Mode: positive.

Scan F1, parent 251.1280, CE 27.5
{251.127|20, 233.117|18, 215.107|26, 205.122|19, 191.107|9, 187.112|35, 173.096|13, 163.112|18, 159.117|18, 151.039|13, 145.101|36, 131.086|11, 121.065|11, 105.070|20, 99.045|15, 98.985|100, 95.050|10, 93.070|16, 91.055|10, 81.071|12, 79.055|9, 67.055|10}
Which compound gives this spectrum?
Ion formula C14H19O4+; adduct and structure open.
Fragment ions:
67.055 = C5H7+
79.055 = C6H7+
81.071 = C6H9+
91.055 = C7H7+
93.070 = C7H9+
95.050 = C6H7O+
99.045 = C5H7O2+
105.070 = C8H9+
121.065 = C8H9O+
131.086 = C10H11+
145.101 = C11H13+
151.039 = C8H7O3+
159.117 = C12H15+
163.112 = C11H15O+
173.096 = C12H13O+
187.112 = C13H15O+
191.107 = C12H15O2+
205.122 = C13H17O2+
215.107 = C14H15O2+
233.117 = C14H17O3+
251.127 = C14H19O4+ (precursor)

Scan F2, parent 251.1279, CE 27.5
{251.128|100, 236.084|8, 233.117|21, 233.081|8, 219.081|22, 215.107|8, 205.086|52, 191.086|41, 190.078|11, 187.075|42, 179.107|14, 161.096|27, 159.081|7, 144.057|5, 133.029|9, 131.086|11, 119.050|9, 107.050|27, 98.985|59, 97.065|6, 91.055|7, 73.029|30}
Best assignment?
C14H19O4+; most likely C14H18O4 as [M+H]+. No structure assigned.
Fragment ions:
73.029 = C3H5O2+
91.055 = C7H7+
97.065 = C6H9O+
107.050 = C7H7O+
119.050 = C8H7O+
131.086 = C10H11+
133.029 = C8H5O2+
159.081 = C11H11O+
161.096 = C11H13O+
179.107 = C11H15O2+
187.075 = C12H11O2+
205.086 = C12H13O3+
215.107 = C14H15O2+
233.117 = C14H17O3+
251.128 = C14H19O4+ (precursor)

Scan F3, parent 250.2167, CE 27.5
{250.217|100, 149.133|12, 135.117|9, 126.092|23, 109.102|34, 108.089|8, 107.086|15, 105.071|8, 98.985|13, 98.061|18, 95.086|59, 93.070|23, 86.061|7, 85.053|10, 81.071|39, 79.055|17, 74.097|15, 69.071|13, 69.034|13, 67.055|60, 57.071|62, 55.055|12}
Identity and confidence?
Tentatively the lipid FA 12:3 amide of isobutylamine (C16H27NO, [M+H]+).
Fragment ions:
55.055 = C4H7+
57.071 = C4H9+
67.055 = C5H7+
69.034 = C4H5O+
69.071 = C5H9+
74.097 = C4H12N+
79.055 = C6H7+
81.071 = C6H9+
86.061 = C4H8NO+
93.070 = C7H9+
95.086 = C7H11+
98.061 = C5H8NO+
105.071 = C8H9+
107.086 = C8H11+
109.102 = C8H13+
126.092 = C7H12NO+
135.117 = C10H15+
149.133 = C11H17+
250.217 = C16H28NO+ (precursor)

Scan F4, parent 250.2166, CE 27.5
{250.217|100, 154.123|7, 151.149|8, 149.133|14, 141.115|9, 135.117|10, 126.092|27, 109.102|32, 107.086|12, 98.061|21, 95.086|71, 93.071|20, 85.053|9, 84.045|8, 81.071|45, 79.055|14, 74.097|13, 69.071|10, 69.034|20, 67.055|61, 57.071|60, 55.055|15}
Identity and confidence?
Tentatively the lipid FA 12:3 amide of isobutylamine (C16H27NO, [M+H]+).
Fragment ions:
55.055 = C4H7+
57.071 = C4H9+
67.055 = C5H7+
69.034 = C4H5O+
69.071 = C5H9+
74.097 = C4H12N+
79.055 = C6H7+
81.071 = C6H9+
84.045 = C4H6NO+
93.071 = C7H9+
95.086 = C7H11+
98.061 = C5H8NO+
107.086 = C8H11+
109.102 = C8H13+
126.092 = C7H12NO+
135.117 = C10H15+
149.133 = C11H17+
151.149 = C11H19+
154.123 = C9H16NO+
250.217 = C16H28NO+ (precursor)

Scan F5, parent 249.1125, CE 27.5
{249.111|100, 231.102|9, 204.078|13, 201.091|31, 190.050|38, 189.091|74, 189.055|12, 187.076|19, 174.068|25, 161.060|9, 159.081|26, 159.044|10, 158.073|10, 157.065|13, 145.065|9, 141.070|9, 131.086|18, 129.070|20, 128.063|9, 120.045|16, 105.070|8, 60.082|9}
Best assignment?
Losses from the precursor: H2O to 231.102, C2H4O2 to 189.091. Low-mass fragments fit 141.070 C11H9+, 131.086 C10H11+, 129.070 C10H9+, 105.070 C8H9+.

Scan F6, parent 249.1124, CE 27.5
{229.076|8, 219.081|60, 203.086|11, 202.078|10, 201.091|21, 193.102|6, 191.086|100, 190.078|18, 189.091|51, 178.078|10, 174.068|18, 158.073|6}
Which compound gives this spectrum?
Ion formula probably C14H17O4+.

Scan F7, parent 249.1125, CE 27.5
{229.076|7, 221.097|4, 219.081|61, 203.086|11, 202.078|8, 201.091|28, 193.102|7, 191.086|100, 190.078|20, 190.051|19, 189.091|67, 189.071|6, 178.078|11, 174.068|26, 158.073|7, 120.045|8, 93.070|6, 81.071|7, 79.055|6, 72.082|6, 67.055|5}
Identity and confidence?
Ion formula probably C14H17O4+.

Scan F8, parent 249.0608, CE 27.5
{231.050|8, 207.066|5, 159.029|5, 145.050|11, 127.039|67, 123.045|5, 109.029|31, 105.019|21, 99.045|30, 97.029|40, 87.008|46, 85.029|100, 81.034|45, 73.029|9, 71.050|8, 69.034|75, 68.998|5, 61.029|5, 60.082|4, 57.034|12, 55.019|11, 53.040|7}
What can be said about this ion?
[M+H-H2O]+ of C9H14O9; a weak lead is O=C(O)CC(=O)OCC1OC(O)C(O)C(O)C1O or something close to it.
Ranked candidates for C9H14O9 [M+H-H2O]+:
O=C(O)CC(=O)OCC1OC(O)C(O)C(O)C1O (53%)
O=CC(O)C(O)C(O)C(O)COC(=O)CC(=O)O (4%)
none of these (43%)
Fragment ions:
53.040 = C4H5+
55.019 = C3H3O+
57.034 = C3H5O+
61.029 = C2H5O2+
68.998 = C3HO2+
69.034 = C4H5O+
71.050 = C4H7O+
73.029 = C3H5O2+
81.034 = C5H5O+
85.029 = C4H5O2+
87.008 = C3H3O3+
97.029 = C5H5O2+
99.045 = C5H7O2+
105.019 = C3H5O4+
109.029 = C6H5O2+
123.045 = C7H7O2+
127.039 = C6H7O3+
145.050 = C6H9O4+
159.029 = C6H7O5+
231.050 = C9H11O7+

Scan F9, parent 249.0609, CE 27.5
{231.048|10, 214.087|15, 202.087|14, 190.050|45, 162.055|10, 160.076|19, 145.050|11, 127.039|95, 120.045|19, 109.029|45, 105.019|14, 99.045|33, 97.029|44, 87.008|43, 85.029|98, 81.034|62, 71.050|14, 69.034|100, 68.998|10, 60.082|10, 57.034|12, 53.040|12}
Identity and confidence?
[M+H-H2O]+ of C9H14O9; a weak lead is O=C(O)CC(=O)OCC1OC(O)C(O)C(O)C1O or something close to it.
Ranked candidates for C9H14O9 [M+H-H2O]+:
O=C(O)CC(=O)OCC1OC(O)C(O)C(O)C1O (51%)
O=CC(O)C(O)C(O)C(O)COC(=O)CC(=O)O (4%)
none of these (45%)
Fragment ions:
53.040 = C4H5+
57.034 = C3H5O+
68.998 = C3HO2+
69.034 = C4H5O+
71.050 = C4H7O+
81.034 = C5H5O+
85.029 = C4H5O2+
87.008 = C3H3O3+
97.029 = C5H5O2+
99.045 = C5H7O2+
105.019 = C3H5O4+
109.029 = C6H5O2+
127.039 = C6H7O3+
145.050 = C6H9O4+

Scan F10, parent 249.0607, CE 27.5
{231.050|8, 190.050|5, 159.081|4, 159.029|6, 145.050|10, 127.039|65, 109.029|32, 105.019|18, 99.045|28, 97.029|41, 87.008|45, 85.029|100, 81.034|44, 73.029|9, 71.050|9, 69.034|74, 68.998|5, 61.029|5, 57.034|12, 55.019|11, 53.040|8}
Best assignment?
[M+H-H2O]+ of C9H14O9; a weak lead is O=C(O)CC(=O)OCC1OC(O)C(O)C(O)C1O or something close to it.
Ranked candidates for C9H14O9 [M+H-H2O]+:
O=C(O)CC(=O)OCC1OC(O)C(O)C(O)C1O (53%)
O=CC(O)C(O)C(O)C(O)COC(=O)CC(=O)O (4%)
none of these (43%)
Fragment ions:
53.040 = C4H5+
55.019 = C3H3O+
57.034 = C3H5O+
61.029 = C2H5O2+
68.998 = C3HO2+
69.034 = C4H5O+
71.050 = C4H7O+
73.029 = C3H5O2+
81.034 = C5H5O+
85.029 = C4H5O2+
87.008 = C3H3O3+
97.029 = C5H5O2+
99.045 = C5H7O2+
105.019 = C3H5O4+
109.029 = C6H5O2+
127.039 = C6H7O3+
145.050 = C6H9O4+
159.029 = C6H7O5+
231.050 = C9H11O7+

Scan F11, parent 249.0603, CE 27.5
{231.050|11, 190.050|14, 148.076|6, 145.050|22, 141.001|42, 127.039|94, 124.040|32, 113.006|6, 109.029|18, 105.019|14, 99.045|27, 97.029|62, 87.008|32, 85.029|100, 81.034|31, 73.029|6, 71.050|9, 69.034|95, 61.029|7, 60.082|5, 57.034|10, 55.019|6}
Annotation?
[M+H-H2O]+ of C9H14O9; a weak lead is O=C(O)CC(=O)OCC1OC(O)C(O)C(O)C1O or something close to it.
Ranked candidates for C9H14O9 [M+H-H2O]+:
O=C(O)CC(=O)OCC1OC(O)C(O)C(O)C1O (51%)
O=CC(O)C(O)C(O)C(O)COC(=O)CC(=O)O (4%)
none of these (45%)
Fragment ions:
55.019 = C3H3O+
57.034 = C3H5O+
61.029 = C2H5O2+
69.034 = C4H5O+
71.050 = C4H7O+
73.029 = C3H5O2+
81.034 = C5H5O+
85.029 = C4H5O2+
87.008 = C3H3O3+
97.029 = C5H5O2+
99.045 = C5H7O2+
105.019 = C3H5O4+
109.029 = C6H5O2+
127.039 = C6H7O3+
145.050 = C6H9O4+
231.050 = C9H11O7+

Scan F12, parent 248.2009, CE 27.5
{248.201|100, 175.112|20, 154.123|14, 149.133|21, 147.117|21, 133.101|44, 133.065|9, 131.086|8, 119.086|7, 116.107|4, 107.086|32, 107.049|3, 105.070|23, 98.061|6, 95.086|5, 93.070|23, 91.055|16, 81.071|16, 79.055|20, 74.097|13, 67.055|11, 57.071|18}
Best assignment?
Likely the lipid FA 12:4 amide of isobutylamine (C16H25NO, [M+H]+).
Fragment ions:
57.071 = C4H9+
67.055 = C5H7+
74.097 = C4H12N+
79.055 = C6H7+
81.071 = C6H9+
91.055 = C7H7+
93.070 = C7H9+
95.086 = C7H11+
98.061 = C5H8NO+
105.070 = C8H9+
107.049 = C7H7O+
107.086 = C8H11+
116.107 = C6H14NO+
119.086 = C9H11+
131.086 = C10H11+
133.065 = C9H9O+
133.101 = C10H13+
147.117 = C11H15+
149.133 = C11H17+
154.123 = C9H16NO+
175.112 = C12H15O+
248.201 = C16H26NO+ (precursor)

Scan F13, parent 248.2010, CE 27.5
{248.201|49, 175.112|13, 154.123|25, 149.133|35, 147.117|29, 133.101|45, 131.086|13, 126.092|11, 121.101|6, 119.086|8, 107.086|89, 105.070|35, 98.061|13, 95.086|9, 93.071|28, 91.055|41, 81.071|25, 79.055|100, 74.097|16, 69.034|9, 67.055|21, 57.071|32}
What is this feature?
Likely the lipid FA 12:4 amide of isobutylamine (C16H25NO, [M+H]+).
Fragment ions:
57.071 = C4H9+
67.055 = C5H7+
69.034 = C4H5O+
74.097 = C4H12N+
79.055 = C6H7+
81.071 = C6H9+
91.055 = C7H7+
93.071 = C7H9+
95.086 = C7H11+
98.061 = C5H8NO+
105.070 = C8H9+
107.086 = C8H11+
119.086 = C9H11+
121.101 = C9H13+
126.092 = C7H12NO+
131.086 = C10H11+
133.101 = C10H13+
147.117 = C11H15+
149.133 = C11H17+
154.123 = C9H16NO+
175.112 = C12H15O+
248.201 = C16H26NO+ (precursor)

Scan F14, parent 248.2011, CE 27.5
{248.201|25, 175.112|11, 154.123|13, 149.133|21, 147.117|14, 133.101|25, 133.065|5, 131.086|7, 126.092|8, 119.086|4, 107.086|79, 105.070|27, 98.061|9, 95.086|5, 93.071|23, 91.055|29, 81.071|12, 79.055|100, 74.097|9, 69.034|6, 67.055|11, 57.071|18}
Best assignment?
Likely the lipid FA 12:4 amide of isobutylamine (C16H25NO, [M+H]+).
Fragment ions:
57.071 = C4H9+
67.055 = C5H7+
69.034 = C4H5O+
74.097 = C4H12N+
79.055 = C6H7+
81.071 = C6H9+
91.055 = C7H7+
93.071 = C7H9+
95.086 = C7H11+
98.061 = C5H8NO+
105.070 = C8H9+
107.086 = C8H11+
119.086 = C9H11+
126.092 = C7H12NO+
131.086 = C10H11+
133.065 = C9H9O+
133.101 = C10H13+
147.117 = C11H15+
149.133 = C11H17+
154.123 = C9H16NO+
175.112 = C12H15O+
248.201 = C16H26NO+ (precursor)

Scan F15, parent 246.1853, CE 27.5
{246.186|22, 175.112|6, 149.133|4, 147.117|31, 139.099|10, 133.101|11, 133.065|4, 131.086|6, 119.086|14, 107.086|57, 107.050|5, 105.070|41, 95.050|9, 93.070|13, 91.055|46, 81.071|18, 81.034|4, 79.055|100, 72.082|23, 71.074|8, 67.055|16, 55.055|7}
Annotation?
Ion formula C16H24NO+; adduct and structure open.
Ranked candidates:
Hydroxy-alpha-sanshool, CC=CC=CC=CCCC=CC(=O)NCC(C)(C)O as [M+H-H2O]+ (28%)
N-(2-methylprop-2-enyl)dodeca-2,6,8,10-tetraenamide, C=C(C)CNC(=O)C=CCCC=CC=CC=CC as [M+H]+ (23%)
none of these (49%)
Fragment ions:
55.055 = C4H7+
67.055 = C5H7+
72.082 = C4H10N+
79.055 = C6H7+
81.034 = C5H5O+
81.071 = C6H9+
91.055 = C7H7+
93.070 = C7H9+
95.050 = C6H7O+
105.070 = C8H9+
107.050 = C7H7O+
107.086 = C8H11+
119.086 = C9H11+
131.086 = C10H11+
133.065 = C9H9O+
133.101 = C10H13+
147.117 = C11H15+
149.133 = C11H17+
175.112 = C12H15O+
246.186 = C16H24NO+ (precursor)

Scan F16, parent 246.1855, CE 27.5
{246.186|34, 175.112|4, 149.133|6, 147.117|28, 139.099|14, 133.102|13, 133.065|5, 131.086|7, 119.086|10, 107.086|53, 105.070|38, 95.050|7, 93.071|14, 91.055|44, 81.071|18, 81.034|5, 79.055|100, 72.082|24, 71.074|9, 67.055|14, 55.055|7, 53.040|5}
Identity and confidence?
Ion formula C16H24NO+; adduct and structure open.
Ranked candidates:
Hydroxy-alpha-sanshool, CC=CC=CC=CCCC=CC(=O)NCC(C)(C)O as [M+H-H2O]+ (28%)
N-(2-methylprop-2-enyl)dodeca-2,6,8,10-tetraenamide, C=C(C)CNC(=O)C=CCCC=CC=CC=CC as [M+H]+ (23%)
none of these (49%)
Fragment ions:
53.040 = C4H5+
55.055 = C4H7+
67.055 = C5H7+
72.082 = C4H10N+
79.055 = C6H7+
81.034 = C5H5O+
81.071 = C6H9+
91.055 = C7H7+
93.071 = C7H9+
95.050 = C6H7O+
105.070 = C8H9+
107.086 = C8H11+
119.086 = C9H11+
131.086 = C10H11+
133.065 = C9H9O+
133.102 = C10H13+
147.117 = C11H15+
149.133 = C11H17+
175.112 = C12H15O+
246.186 = C16H24NO+ (precursor)

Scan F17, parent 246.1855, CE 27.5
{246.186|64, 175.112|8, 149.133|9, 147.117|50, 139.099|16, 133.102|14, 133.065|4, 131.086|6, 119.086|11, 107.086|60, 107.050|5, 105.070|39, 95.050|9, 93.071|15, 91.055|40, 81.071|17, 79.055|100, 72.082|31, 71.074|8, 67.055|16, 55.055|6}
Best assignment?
Ion formula C16H24NO+; adduct and structure open.
Ranked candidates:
Hydroxy-alpha-sanshool, CC=CC=CC=CCCC=CC(=O)NCC(C)(C)O as [M+H-H2O]+ (28%)
N-(2-methylprop-2-enyl)dodeca-2,6,8,10-tetraenamide, C=C(C)CNC(=O)C=CCCC=CC=CC=CC as [M+H]+ (23%)
none of these (49%)
Fragment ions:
55.055 = C4H7+
67.055 = C5H7+
72.082 = C4H10N+
79.055 = C6H7+
81.071 = C6H9+
91.055 = C7H7+
93.071 = C7H9+
95.050 = C6H7O+
105.070 = C8H9+
107.050 = C7H7O+
107.086 = C8H11+
119.086 = C9H11+
131.086 = C10H11+
133.065 = C9H9O+
133.102 = C10H13+
147.117 = C11H15+
149.133 = C11H17+
175.112 = C12H15O+
246.186 = C16H24NO+ (precursor)

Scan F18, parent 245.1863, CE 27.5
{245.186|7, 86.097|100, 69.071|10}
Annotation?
[M+H]+ of C12H24N2O3; a weak lead is H-Leu-Ile-OH, CCC(C)C(NC(=O)C(N)CC(C)C)C(=O)O or something close to it.
Ranked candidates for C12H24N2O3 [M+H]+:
Isoleucylisoleucine, CCC(C)C(N)C(=O)NC(C(=O)O)C(C)CC (6%)
Leucylleucine, CC(C)CC(N)C(=O)NC(CC(C)C)C(=O)O (5%)
H-Leu-Ile-OH, CCC(C)C(NC(=O)C(N)CC(C)C)C(=O)O (5%)
H-Ile-Leu-OH, CCC(C)C(N)C(=O)NC(CC(C)C)C(=O)O (4%)
none of these (80%)
Fragment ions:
69.071 = C5H9+
86.097 = C5H12N+
245.186 = C12H25N2O3+ (precursor)

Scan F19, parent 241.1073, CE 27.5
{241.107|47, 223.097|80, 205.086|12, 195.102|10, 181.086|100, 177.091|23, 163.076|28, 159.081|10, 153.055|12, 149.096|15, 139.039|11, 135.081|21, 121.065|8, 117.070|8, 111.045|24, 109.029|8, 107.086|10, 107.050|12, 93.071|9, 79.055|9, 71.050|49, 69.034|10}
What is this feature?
C12H17O5+; most likely C12H16O5 as [M+H]+. No structure assigned.
Fragment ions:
69.034 = C4H5O+
71.050 = C4H7O+
79.055 = C6H7+
93.071 = C7H9+
107.050 = C7H7O+
107.086 = C8H11+
109.029 = C6H5O2+
111.045 = C6H7O2+
117.070 = C9H9+
121.065 = C8H9O+
135.081 = C9H11O+
139.039 = C7H7O3+
149.096 = C10H13O+
153.055 = C8H9O3+
159.081 = C11H11O+
163.076 = C10H11O2+
177.091 = C11H13O2+
181.086 = C10H13O3+
195.102 = C11H15O3+
205.086 = C12H13O3+
223.097 = C12H15O4+
241.107 = C12H17O5+ (precursor)

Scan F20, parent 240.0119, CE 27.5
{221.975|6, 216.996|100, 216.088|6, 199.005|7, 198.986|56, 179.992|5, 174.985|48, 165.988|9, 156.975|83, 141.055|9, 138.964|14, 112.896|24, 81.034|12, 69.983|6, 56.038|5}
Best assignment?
Reads as inorganic or metal-containing ion.

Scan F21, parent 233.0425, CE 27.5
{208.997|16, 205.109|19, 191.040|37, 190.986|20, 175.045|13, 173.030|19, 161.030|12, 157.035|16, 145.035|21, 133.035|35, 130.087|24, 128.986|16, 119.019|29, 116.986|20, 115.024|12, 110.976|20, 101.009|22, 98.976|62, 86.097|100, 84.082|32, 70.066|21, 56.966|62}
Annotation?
Low-mass fragments fit 84.082 C5H10N+. Often a marker: 84.082 (lysine or pipecolate immonium); isomers are possible.

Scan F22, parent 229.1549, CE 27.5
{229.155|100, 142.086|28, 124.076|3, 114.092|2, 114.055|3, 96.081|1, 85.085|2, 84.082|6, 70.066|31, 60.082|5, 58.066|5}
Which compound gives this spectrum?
Tentatively Tmap, CC(C(=O)N1CCCC1C(=O)[O-])[N+](C)(C)C (C11H21N2O3, [M]+).
Ranked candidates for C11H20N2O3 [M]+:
Tmap, CC(C(=O)N1CCCC1C(=O)[O-])[N+](C)(C)C (69%)
none of these (31%)
Fragment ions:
58.066 = C3H8N+
60.082 = C3H10N+
70.066 = C4H8N+
84.082 = C5H10N+
96.081 = C6H10N+
114.055 = C5H8NO2+
114.092 = C6H12NO+
124.076 = C7H10NO+
142.086 = C7H12NO2+
229.155 = C11H21N2O3+ (precursor)

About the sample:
Source given for the study: Zanthoxylum armatum
Mass spectrometer: Q Exactive
Study: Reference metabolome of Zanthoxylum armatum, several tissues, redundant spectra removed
